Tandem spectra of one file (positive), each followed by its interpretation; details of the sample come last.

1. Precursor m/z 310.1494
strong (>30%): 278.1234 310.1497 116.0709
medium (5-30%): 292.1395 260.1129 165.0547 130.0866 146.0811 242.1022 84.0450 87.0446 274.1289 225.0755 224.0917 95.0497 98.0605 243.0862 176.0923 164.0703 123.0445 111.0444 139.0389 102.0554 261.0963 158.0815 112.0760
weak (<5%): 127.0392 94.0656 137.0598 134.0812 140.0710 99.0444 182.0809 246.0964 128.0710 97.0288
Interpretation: C12H24NO8+; most likely C12H23NO8 as [M+H]+. No structure assigned. Elutes at 51 s.
Annotated peaks: 84.0450: C4H6NO+ | 87.0446: C4H7O2+ | 94.0656: C6H8N+ | 95.0497: C6H7O+ | 97.0288: C5H5O2+ | 98.0605: C5H8NO+ | 99.0444: C5H7O2+ | 102.0554: C4H8NO2+ | 111.0444: C6H7O2+ (C6H17NO6 lost) | 112.0760: C6H10NO+ (C6H14O7 lost) | 116.0709: C5H10NO2+ (C7H14O6 lost) | 123.0445: C7H7O2+ (C5H17NO6 lost) | 127.0392: C6H7O3+ (C6H17NO5 lost) | 128.0710: C6H10NO2+ (C6H14O6 lost) | 130.0866: C6H12NO2+ (C6H12O6 lost) | 134.0812: C5H12NO3+ (C7H12O5 lost) | 137.0598: C8H9O2+ (C4H15NO6 lost) | 139.0389: C7H7O3+ (C5H17NO5 lost) | 140.0710: C7H10NO2+ (C5H14O6 lost) | 146.0811: C6H12NO3+ (C6H12O5 lost) | 158.0815: C7H12NO3+ (C5H12O5 lost) | 164.0703: C9H10NO2+ (C3H14O6 lost) | 165.0547: C9H9O3+ (C3H15NO5 lost) | 176.0923: C7H14NO4+ (C5H10O4 lost) | 182.0809: C9H12NO3+ (C3H12O5 lost) | 224.0917: C11H14NO4+ (CH10O4 lost) | 243.0862: C11H15O6+ (CH9NO2 lost) | 260.1129: C11H18NO6+ (CH6O2 lost) | 274.1289: C12H20NO6+ (2 H2O lost) | 292.1395: C12H22NO7+ (H2O lost) | 310.1497: C12H24NO8+ (precursor)

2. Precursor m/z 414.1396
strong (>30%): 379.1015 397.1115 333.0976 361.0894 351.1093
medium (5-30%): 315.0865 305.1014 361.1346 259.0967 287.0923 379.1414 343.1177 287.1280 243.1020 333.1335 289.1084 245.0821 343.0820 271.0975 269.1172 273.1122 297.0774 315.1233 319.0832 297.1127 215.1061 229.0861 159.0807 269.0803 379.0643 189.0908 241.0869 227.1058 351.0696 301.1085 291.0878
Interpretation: C18H24NO10+; most likely C18H20O10 as [M+NH4]+. No structure assigned. Elutes at 42 s.

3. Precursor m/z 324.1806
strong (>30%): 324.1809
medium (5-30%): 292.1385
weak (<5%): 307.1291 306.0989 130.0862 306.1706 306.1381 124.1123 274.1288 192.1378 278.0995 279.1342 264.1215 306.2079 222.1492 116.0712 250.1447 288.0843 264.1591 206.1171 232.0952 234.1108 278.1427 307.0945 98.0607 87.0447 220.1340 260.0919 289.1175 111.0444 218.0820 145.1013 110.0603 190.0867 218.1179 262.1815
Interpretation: Composition C17H26NO5+; not identified further. This ion alone may not settle the call. Elutes at 39 s.

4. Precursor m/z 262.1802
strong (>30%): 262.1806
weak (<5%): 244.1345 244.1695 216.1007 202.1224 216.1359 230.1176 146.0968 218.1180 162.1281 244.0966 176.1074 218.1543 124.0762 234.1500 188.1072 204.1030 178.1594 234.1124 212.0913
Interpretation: Composition C16H24NO2+; not identified further. Elutes at 40 s.
Annotated peaks: 124.0762: C7H10NO+ (C9H14O lost) | 146.0968: C10H12N+ (C6H12O2 lost) | 162.1281: C11H16N+ (C5H8O2 lost) | 176.1074: C11H14NO+ (C5H10O lost) | 178.1594: C12H20N+ (C4H4O2 lost) | 188.1072: C12H14NO+ (C4H10O lost) | 202.1224: C13H16NO+ (C3H8O lost) | 204.1030: C12H14NO2+ (C4H10 lost) | 218.1180: C13H16NO2+ (C3H8 lost) | 218.1543: C14H20NO+ (C2H4O lost) | 234.1500: C14H20NO2+ (C2H4 lost) | 244.1695: C16H22NO+ (H2O lost) | 262.1806: C16H24NO2+ (precursor)

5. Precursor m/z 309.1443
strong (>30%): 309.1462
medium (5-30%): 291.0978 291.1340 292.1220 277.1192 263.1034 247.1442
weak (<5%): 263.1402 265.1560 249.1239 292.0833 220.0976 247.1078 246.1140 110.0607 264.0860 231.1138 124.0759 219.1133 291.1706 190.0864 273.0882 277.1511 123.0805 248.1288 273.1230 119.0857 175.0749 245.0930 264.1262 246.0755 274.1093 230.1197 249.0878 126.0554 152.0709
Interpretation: Composition C15H21N2O5+; not identified further. Elutes at 41 s.
Annotated peaks: 110.0607: C6H8NO+ (C9H13NO4 lost) | 119.0857: C9H11+ (C6H10N2O5 lost) | 123.0805: C8H11O+ (C7H10N2O4 lost) | 124.0759: C7H10NO+ (C8H11NO4 lost) | 126.0554: C6H8NO2+ (C9H13NO3 lost) | 152.0709: C8H10NO2+ (C7H11NO3 lost) | 190.0864: C11H12NO2+ (C4H9NO3 lost) | 219.1133: C12H15N2O2+ (C3H6O3 lost) | 220.0976: C12H14NO3+ (C3H7NO2 lost) | 231.1138: C13H15N2O2+ (C2H6O3 lost) | 245.0930: C13H13N2O3+ (C2H8O2 lost) | 246.1140: C14H16NO3+ (CH5NO2 lost) | 247.1078: C13H15N2O3+ (C2H6O2 lost) | 247.1442: C14H19N2O2+ (CH2O3 lost) | 248.1288: C14H18NO3+ (CH3NO2 lost) | 249.0878: C12H13N2O4+ (C3H8O lost) | 249.1239: C13H17N2O3+ (C2H4O2 lost) | 263.1034: C13H15N2O4+ (C2H6O lost) | 263.1402: C14H19N2O3+ (CH2O2 lost) | 265.1560: C14H21N2O3+ (CO2 lost) | 274.1093: C15H16NO4+ (H2O + NH3 lost) | 277.1192: C14H17N2O4+ (CH4O lost) | 291.1340: C15H19N2O4+ (H2O lost) | 309.1462: C15H21N2O5+ (precursor)

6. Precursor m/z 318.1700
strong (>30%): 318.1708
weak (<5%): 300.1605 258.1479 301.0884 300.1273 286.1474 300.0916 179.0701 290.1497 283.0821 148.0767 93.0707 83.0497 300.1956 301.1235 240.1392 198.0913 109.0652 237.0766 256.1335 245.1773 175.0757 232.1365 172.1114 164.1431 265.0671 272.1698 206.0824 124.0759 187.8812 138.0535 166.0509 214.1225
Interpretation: Composition C18H24NO4+; not identified further. Elutes at 41 s.

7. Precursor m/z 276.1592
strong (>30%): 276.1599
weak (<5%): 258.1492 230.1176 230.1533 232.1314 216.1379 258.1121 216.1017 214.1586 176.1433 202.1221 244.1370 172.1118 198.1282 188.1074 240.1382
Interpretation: Composition C16H22NO3+; not identified further. A better scan would help confirm this. Elutes at 39 s.
Annotated peaks: 172.1118: C12H14N+ (C4H8O3 lost) | 176.1433: C12H18N+ (C4H4O3 lost) | 188.1074: C12H14NO+ (C4H8O2 lost) | 198.1282: C14H16N+ (C2H6O3 lost) | 230.1176: C14H16NO2+ (C2H6O lost) | 240.1382: C16H18NO+ (2 H2O lost) | 258.1492: C16H20NO2+ (H2O lost) | 276.1599: C16H22NO3+ (precursor)
Chance of each structure for C16H21NO3 [M+H]+: 0.22 Annotine, CC12CC34C5CCCN3CC=CC4(O)C1CC5OC2=O | 0.10 Annotinine, CC1CC23C4CCCN2CC2OC2C13C1CC4OC1=O | 0.04 O=C1CC2=C(CCCN3CCC4=CCC(O)CC423)CO1 | 0.64 other

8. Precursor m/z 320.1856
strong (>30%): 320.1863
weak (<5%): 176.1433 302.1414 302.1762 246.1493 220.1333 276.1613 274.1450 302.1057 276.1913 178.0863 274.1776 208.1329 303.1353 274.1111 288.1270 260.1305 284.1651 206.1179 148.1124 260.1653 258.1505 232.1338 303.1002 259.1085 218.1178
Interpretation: C18H26NO4+; most likely C18H25NO4 as [M+H]+. No structure assigned. Elutes at 39 s.
Annotated peaks: 148.1124: C10H14N+ (C8H12O4 lost) | 176.1433: C12H18N+ (C6H8O4 lost) | 178.0863: C10H12NO2+ (C8H14O2 lost) | 206.1179: C12H16NO2+ (C6H10O2 lost) | 218.1178: C13H16NO2+ (C5H10O2 lost) | 220.1333: C13H18NO2+ (C5H8O2 lost) | 232.1338: C14H18NO2+ (C4H8O2 lost) | 246.1493: C15H20NO2+ (C3H6O2 lost) | 258.1505: C16H20NO2+ (C2H6O2 lost) | 260.1653: C16H22NO2+ (C2H4O2 lost) | 274.1450: C16H20NO3+ (C2H6O lost) | 276.1613: C16H22NO3+ (C2H4O lost) | 284.1651: C18H22NO2+ (2 H2O lost) | 302.1762: C18H24NO3+ (H2O lost) | 320.1863: C18H26NO4+ (precursor)
Chance of each structure for C18H25NO4 [M+H]+: 0.21 CC1=CC2(CCCCN3C(C4CC(C)C(=O)O4)CCC32)OC1=O | 0.79 other

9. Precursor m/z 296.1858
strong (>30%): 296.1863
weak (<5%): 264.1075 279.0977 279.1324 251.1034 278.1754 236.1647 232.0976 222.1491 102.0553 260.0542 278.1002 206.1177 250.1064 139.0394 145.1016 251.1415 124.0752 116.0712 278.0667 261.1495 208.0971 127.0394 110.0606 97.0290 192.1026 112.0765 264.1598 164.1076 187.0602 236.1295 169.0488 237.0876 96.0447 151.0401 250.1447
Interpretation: Ion formula probably C16H26NO4+. Elutes at 42 s.
Annotated peaks: 96.0447: C5H6NO+ | 97.0290: C5H5O2+ (C11H21NO2 lost) | 102.0553: C4H8NO2+ (C12H18O2 lost) | 110.0606: C6H8NO+ (C10H18O3 lost) | 112.0765: C6H10NO+ (C10H16O3 lost) | 116.0712: C5H10NO2+ (C11H16O2 lost) | 124.0752: C7H10NO+ (C9H16O3 lost) | 127.0394: C6H7O3+ (C10H19NO lost) | 139.0394: C7H7O3+ (C9H19NO lost) | 145.1016: C11H13+ (C5H13NO4 lost) | 151.0401: C8H7O3+ (C8H19NO lost) | 164.1076: C10H14NO+ (C6H12O3 lost) | 192.1026: C11H14NO2+ (C5H12O2 lost) | 206.1177: C12H16NO2+ (C4H10O2 lost) | 208.0971: C11H14NO3+ (C5H12O lost) | 222.1491: C13H20NO2+ (C3H6O2 lost) | 236.1295: C13H18NO3+ (C3H8O lost) | 236.1647: C14H22NO2+ (C2H4O2 lost) | 250.1447: C14H20NO3+ (C2H6O lost) | 261.1495: C16H21O3+ (H2O + NH3 lost) | 264.1598: C15H22NO3+ (CH4O lost) | 278.1754: C16H24NO3+ (H2O lost) | 296.1863: C16H26NO4+ (precursor)

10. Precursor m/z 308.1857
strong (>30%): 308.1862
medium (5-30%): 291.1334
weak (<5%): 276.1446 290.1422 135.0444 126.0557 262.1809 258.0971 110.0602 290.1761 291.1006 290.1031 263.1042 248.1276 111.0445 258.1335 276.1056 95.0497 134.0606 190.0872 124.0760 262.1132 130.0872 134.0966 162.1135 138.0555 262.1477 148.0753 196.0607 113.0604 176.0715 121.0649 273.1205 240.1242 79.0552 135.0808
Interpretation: Ion formula probably C17H26NO4+. Elutes at 43 s.
Annotated peaks: 79.0552: C6H7+ | 95.0497: C6H7O+ | 110.0602: C6H8NO+ (C11H18O3 lost) | 111.0445: C6H7O2+ (C11H19NO2 lost) | 113.0604: C6H9O2+ (C11H17NO2 lost) | 121.0649: C8H9O+ (C9H17NO3 lost) | 124.0760: C7H10NO+ (C10H16O3 lost) | 126.0557: C6H8NO2+ (C11H18O2 lost) | 130.0872: C6H12NO2+ (C11H14O2 lost) | 134.0606: C8H8NO+ (C9H18O3 lost) | 134.0966: C9H12N+ (C8H14O4 lost) | 135.0444: C8H7O2+ (C9H19NO2 lost) | 135.0808: C9H11O+ (C8H15NO3 lost) | 138.0555: C7H8NO2+ (C10H18O2 lost) | 148.0753: C9H10NO+ (C8H16O3 lost) | 162.1135: C7H16NO3+ (C10H10O lost) | 176.0715: C10H10NO2+ (C7H16O2 lost) | 190.0872: C11H12NO2+ (C6H14O2 lost) | 196.0607: C9H10NO4+ (C8H16 lost) | 240.1242: C12H18NO4+ (C5H8 lost) | 262.1809: C16H24NO2+ (CH2O2 lost) | 290.1761: C17H24NO3+ (H2O lost) | 308.1862: C17H26NO4+ (precursor)
Chance of each structure for C17H25NO4 [M+H]+: 0.15 9-Methylstreptimidone, CC=CC(C)=CC(C)C(=O)CC(O)CC1CC(=O)NC(=O)C1 | 0.03 CC12CCC(C(=O)N3CCCC(C(=O)O)C3)(CC1=O)C2(C)C | 0.82 other

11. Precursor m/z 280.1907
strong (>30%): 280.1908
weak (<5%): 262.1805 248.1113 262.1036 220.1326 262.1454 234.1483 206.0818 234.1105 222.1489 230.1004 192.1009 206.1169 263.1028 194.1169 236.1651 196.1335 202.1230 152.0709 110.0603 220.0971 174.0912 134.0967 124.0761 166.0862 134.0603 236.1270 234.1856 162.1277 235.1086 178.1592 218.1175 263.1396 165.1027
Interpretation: Composition C16H26NO3+; not identified further. Elutes at 40 s.

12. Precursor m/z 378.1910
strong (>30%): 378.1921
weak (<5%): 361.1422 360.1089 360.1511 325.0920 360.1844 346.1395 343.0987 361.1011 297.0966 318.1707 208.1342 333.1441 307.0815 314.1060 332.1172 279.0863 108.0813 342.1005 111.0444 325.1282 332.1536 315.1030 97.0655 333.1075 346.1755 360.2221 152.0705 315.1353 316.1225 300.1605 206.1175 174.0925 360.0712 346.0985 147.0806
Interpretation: Ion formula probably C20H28NO6+. Elutes at 41 s.

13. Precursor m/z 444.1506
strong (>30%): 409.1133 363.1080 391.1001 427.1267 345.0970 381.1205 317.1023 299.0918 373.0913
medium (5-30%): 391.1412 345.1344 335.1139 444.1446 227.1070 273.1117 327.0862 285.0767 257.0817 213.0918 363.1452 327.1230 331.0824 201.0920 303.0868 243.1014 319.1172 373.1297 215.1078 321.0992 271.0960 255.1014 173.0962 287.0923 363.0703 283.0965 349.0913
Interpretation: C19H26NO11+; most likely C19H22O11 as [M+NH4]+. No structure assigned. Elutes at 42 s.

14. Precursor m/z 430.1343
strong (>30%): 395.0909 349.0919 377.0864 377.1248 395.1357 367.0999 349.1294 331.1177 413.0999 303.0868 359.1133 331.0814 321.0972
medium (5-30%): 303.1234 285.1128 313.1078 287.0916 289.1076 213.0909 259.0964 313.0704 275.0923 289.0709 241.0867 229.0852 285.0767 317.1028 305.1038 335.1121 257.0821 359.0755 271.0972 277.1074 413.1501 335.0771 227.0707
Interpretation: C18H24NO11+; most likely C18H20O11 as [M+NH4]+. No structure assigned. Elutes at 41 s.

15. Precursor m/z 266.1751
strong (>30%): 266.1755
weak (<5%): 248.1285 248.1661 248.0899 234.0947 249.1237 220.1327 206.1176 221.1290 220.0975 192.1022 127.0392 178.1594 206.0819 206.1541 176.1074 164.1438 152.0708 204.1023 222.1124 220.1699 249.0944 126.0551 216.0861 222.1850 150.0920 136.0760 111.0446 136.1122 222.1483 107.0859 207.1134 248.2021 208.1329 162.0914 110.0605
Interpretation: Ion formula probably C15H24NO3+. Elutes at 40 s.

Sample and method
Source given for the study: environmental samples
Acquired on: Q Exactive
Preparation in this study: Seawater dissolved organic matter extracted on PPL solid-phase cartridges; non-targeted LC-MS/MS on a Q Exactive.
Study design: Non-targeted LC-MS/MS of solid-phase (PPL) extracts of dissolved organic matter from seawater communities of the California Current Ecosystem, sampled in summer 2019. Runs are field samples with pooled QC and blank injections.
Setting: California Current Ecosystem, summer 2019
Extract: PPL solid-phase extraction
Material: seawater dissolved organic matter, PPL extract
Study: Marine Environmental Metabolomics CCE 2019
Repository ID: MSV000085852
